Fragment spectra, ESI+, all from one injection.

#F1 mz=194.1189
15-100%: 135.0444 [C8H7O2+ (loss of C3H9N)], 194.1191 [precursor] | 0-15%: 84.0819 [C5H10N+], 131.0034, 136.0460, 137.0521, 148.9887, 164.9857, 170.0174, 171.9896
ID: Composition C11H16NO2+; not identified further. A better scan would help confirm this. Observed at 18 s.

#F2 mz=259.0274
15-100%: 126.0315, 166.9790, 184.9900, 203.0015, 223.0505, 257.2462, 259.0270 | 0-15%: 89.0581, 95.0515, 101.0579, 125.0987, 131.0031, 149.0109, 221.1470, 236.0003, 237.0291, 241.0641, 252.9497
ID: Losses from the precursor: HCl to 223.0505. Low-mass fragments fit 89.0581 C4H9O2+. Observed at 134 s.

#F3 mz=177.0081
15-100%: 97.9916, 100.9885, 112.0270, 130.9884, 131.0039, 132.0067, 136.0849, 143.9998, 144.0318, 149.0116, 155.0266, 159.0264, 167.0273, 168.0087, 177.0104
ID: Reads as metal adduct ion. A better scan would help confirm this. Observed at 329 s.

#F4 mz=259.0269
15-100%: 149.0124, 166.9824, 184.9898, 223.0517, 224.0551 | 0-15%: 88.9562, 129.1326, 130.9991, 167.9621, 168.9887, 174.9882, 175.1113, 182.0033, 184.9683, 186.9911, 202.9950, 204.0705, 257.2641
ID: Losses from the precursor: HCl to 223.0517, C3H9NO2 to 167.9621. Observed at 367 s.

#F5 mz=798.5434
15-100%: 538.5217 [C34H68NO3+], 539.5187 [C38H67O+] | 0-15%: 266.2874, 284.2936 [C18H38NO+], 308.2957 [C20H38NO+], 326.3037 [C20H40NO2+], 521.5220, 536.5007, 540.5124 [C37H66NO+], 796.5493
ID: Probably PI-Cer 34:0;O3, C40H80NO12P, as [M+H]+. Observed at 523 s.

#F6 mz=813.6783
15-100%: 184.0734 [C5H15NO4P+], 552.5357 [C35H70NO3+], 813.6823 [precursor] | 0-15%: 124.9994, 185.0769, 550.5187 [C35H68NO3+], 553.5424, 810.6033, 811.6030
ID: Probably SM 42:2;O2, C47H93N2O6P, as [M+H]+. Observed at 612 s.

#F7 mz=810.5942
15-100%: 184.0738, 552.5341 [C35H70NO3+], 810.6023 [precursor] | 0-15%: 548.5035 [C35H66NO3+], 550.5102, 553.5367
ID: C46H85NO8P+; most likely C46H84NO8P as [M+H]+. No structure assigned. Class: Glycerophospholipids. Observed at 613 s.

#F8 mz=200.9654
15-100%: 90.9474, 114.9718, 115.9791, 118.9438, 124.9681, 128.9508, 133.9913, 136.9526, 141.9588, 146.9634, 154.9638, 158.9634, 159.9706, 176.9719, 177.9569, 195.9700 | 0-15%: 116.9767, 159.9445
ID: Reads as inorganic or metal-containing ion. A better scan would help confirm this. Observed at 900 s.

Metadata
Instrument: maXis
Run type: blank
Study: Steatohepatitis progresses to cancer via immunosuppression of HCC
Tags: HCC, NAFLD, NASH
